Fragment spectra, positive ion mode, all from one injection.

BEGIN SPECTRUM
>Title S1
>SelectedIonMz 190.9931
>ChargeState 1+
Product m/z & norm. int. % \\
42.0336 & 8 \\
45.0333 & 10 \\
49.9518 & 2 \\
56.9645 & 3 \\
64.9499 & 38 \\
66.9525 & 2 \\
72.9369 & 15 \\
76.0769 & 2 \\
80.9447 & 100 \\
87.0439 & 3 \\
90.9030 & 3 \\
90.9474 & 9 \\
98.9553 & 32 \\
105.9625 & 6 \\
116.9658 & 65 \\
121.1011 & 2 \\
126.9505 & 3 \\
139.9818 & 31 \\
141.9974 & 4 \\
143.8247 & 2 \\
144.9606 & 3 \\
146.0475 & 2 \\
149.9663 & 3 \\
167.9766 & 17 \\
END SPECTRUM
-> Likely inorganic or metal-containing ion. Estimated probability 0.80. Retention 3.0 min. CE 35.

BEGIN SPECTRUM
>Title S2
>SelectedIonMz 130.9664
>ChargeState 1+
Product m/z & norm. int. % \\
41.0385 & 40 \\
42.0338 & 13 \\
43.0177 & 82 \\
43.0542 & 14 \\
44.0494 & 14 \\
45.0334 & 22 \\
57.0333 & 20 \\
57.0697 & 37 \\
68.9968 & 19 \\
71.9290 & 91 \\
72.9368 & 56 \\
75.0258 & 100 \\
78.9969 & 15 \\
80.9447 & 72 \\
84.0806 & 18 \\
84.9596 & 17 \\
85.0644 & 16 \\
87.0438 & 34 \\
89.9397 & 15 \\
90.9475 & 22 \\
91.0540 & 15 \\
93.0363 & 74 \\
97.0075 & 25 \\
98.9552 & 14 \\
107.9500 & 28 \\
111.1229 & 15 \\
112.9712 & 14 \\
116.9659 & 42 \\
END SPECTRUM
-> Mass differences fit CH2O2 to 84.9596. Retention 3.0 min. CE 35.

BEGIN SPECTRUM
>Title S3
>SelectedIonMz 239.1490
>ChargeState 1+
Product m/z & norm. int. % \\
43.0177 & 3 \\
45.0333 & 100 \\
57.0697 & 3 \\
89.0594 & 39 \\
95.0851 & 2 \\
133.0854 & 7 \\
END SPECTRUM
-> [M+H]+ of C10H22O6; probably pentaethylene glycol, OCCOCCOCCOCCOCCO or a near isomer. Class: Organooxygen compounds. Estimated probability 0.79. Retention 3.0 min. CE 35.
Possible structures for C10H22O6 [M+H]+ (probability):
pentaethylene glycol, OCCOCCOCCOCCOCCO, p=0.33
none of these, p=0.67
Assigned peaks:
45.0333 = C2H5O+
89.0594 = C4H9O2+
133.0854 = C6H13O3+

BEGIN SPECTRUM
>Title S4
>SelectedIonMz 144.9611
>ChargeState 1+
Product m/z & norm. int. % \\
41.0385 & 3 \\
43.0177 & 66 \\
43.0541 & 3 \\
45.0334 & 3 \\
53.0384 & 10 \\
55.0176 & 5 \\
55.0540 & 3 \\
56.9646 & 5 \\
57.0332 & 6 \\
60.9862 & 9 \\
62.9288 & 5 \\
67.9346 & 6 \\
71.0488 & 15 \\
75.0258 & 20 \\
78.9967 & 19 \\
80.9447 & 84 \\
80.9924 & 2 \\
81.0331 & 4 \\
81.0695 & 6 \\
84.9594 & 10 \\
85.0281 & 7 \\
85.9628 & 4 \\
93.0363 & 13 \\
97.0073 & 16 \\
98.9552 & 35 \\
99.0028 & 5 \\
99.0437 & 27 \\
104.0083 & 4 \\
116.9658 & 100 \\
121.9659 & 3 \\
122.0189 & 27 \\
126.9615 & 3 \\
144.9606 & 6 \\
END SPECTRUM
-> Mass differences fit CO to 116.9658, CH2O2 to 98.9552, CH2O2 + H2O to 80.9447. The spectrum may be mixed. Retention 3.0 min. CE 35.

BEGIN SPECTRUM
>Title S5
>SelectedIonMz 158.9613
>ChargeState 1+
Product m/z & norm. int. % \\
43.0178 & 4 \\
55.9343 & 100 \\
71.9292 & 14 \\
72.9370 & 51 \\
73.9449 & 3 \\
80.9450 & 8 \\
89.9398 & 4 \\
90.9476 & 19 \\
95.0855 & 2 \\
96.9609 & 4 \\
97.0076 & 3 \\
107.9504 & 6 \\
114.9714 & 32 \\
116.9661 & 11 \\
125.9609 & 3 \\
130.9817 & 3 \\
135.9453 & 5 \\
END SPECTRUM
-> Likely inorganic or metal-containing ion. Estimated probability 0.80. Retention 3.0 min. CE 35.

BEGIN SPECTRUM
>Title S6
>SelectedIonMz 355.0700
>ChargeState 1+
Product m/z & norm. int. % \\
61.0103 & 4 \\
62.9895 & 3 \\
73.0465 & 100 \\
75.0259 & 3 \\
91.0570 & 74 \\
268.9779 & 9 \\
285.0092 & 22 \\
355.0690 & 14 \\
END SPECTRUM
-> Likely siloxane background ion. Estimated probability 0.95. Retention 3.0 min. CE 35.

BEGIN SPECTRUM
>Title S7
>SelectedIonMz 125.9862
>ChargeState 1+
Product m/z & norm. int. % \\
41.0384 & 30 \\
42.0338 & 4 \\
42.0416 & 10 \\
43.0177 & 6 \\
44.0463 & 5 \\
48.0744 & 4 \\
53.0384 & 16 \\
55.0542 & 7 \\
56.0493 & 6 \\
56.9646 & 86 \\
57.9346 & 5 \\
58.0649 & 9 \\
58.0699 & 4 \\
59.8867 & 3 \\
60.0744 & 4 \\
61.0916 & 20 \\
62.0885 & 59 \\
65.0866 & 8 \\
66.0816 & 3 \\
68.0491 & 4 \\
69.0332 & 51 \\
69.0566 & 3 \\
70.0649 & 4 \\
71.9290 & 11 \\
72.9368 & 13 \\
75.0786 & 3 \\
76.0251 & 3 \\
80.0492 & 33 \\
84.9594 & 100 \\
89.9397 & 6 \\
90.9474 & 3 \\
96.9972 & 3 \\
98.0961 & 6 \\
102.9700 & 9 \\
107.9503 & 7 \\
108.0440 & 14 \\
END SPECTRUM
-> Probably not a sample metabolite as such: calcium adduct ion, CaC3H4NO2+. Estimated probability 0.60. The spectrum may be mixed. Retention 3.0 min. CE 35.

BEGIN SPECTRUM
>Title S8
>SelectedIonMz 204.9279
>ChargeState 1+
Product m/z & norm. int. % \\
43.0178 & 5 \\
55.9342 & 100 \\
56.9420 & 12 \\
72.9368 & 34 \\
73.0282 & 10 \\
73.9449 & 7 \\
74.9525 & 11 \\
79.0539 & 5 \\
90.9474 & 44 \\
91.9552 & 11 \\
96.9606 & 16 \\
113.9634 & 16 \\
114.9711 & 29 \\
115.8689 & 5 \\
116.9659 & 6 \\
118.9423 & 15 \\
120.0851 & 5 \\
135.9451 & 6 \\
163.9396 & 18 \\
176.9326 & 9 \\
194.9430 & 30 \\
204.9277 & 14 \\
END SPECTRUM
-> Likely inorganic or metal-containing ion. Estimated probability 0.80. Retention 3.0 min. CE 35.

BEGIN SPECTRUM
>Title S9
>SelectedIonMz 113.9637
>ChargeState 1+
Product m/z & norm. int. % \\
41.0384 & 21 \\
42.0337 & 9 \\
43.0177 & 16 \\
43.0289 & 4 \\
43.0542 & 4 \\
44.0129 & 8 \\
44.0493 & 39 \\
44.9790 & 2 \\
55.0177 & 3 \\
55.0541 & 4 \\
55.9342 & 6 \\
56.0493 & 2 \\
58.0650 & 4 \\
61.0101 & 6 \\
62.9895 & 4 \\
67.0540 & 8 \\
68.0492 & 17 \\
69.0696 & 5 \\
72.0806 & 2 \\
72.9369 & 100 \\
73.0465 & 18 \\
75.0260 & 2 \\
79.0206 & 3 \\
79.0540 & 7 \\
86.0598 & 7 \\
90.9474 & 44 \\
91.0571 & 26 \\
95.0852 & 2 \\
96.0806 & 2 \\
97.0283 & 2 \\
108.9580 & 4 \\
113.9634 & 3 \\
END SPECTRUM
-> No annotation. Retention 3.0 min. CE 35.

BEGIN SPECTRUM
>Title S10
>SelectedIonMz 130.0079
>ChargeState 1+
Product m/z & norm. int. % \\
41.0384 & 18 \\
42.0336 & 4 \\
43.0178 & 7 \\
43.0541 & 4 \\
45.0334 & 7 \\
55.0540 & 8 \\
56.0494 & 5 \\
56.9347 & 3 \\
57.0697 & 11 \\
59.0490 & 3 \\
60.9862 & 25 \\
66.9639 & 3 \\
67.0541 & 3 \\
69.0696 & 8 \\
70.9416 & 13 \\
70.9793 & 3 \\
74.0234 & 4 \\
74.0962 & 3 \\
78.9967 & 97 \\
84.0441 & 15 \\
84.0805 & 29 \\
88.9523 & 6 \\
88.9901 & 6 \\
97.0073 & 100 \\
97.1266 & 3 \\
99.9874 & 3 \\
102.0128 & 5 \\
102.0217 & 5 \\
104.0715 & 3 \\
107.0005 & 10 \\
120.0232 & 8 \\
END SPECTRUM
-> Low-mass fragments fit 43.0178 C2H3O+. Retention 3.0 min. CE 35.

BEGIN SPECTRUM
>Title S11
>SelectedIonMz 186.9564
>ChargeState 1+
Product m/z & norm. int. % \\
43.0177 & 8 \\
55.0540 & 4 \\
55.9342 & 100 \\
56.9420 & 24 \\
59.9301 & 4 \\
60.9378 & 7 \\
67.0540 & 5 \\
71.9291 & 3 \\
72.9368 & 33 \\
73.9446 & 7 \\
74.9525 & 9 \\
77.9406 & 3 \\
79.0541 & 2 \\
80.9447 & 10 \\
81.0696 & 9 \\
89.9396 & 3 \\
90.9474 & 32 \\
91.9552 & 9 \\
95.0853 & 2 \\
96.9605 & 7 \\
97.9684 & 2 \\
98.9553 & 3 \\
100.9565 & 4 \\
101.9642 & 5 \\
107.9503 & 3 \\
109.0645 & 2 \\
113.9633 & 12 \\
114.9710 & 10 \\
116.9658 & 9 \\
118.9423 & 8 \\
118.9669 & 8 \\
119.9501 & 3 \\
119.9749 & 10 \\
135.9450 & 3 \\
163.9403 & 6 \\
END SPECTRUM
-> Likely inorganic or metal-containing ion. Estimated probability 0.80. Retention 3.0 min. CE 35.

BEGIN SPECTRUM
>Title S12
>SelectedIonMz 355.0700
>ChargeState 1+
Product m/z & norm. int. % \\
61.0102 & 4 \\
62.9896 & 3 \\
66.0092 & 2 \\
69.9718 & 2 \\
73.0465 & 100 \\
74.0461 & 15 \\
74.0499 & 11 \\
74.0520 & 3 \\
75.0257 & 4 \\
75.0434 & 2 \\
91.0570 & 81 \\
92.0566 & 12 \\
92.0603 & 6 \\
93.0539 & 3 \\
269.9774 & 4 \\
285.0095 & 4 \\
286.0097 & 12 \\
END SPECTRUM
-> Likely siloxane background ion. A better scan would help confirm this. Estimated probability 0.93. Retention 3.0 min. CE 35.

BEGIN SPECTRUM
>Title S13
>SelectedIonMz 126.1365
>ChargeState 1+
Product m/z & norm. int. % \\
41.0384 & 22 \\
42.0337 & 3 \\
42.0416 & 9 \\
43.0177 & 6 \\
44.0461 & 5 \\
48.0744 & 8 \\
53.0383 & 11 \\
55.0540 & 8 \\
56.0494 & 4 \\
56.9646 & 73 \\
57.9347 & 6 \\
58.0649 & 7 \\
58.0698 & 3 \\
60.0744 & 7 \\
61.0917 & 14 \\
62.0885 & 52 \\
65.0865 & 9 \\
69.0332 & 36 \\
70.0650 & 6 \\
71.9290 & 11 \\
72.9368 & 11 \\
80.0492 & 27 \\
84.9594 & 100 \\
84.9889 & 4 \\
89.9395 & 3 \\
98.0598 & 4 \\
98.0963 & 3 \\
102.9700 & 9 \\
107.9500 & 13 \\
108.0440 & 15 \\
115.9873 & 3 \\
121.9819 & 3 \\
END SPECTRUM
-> Not annotated. The spectrum may be mixed. Retention 3.0 min. CE 35.

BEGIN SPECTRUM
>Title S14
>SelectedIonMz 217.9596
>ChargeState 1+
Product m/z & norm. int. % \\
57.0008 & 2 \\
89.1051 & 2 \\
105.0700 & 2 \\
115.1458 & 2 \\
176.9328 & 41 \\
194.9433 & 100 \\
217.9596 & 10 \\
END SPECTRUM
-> Probably not a sample metabolite as such: salt cluster ion, C4H7NO3NaK2+. Estimated probability 0.97. Retention 3.0 min. CE 35.

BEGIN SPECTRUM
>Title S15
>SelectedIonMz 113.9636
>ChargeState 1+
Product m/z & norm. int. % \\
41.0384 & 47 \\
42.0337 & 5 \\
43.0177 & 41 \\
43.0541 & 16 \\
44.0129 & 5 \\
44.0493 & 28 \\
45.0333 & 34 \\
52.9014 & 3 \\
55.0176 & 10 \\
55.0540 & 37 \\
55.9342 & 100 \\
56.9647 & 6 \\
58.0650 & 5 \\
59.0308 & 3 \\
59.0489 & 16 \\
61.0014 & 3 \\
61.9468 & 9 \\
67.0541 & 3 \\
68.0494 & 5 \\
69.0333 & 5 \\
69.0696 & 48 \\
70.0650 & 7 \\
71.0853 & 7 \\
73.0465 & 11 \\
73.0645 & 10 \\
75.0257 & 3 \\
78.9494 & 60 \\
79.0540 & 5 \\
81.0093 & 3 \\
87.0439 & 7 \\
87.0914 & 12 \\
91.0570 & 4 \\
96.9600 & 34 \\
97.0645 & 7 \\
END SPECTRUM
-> Not annotated. Retention 3.0 min. CE 35.

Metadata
Source: Homo sapiens
Acquired on: Thermo Orbitrap Fusion Lumos Tribrid
Study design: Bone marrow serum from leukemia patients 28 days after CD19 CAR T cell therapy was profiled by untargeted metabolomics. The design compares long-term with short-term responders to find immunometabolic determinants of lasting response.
Treatment: CD19 CAR T cell therapy
Material: bone marrow serum
Clinical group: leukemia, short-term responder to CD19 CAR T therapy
Method: reversed-phase positive
Time: day 28 after CAR T infusion
Dataset: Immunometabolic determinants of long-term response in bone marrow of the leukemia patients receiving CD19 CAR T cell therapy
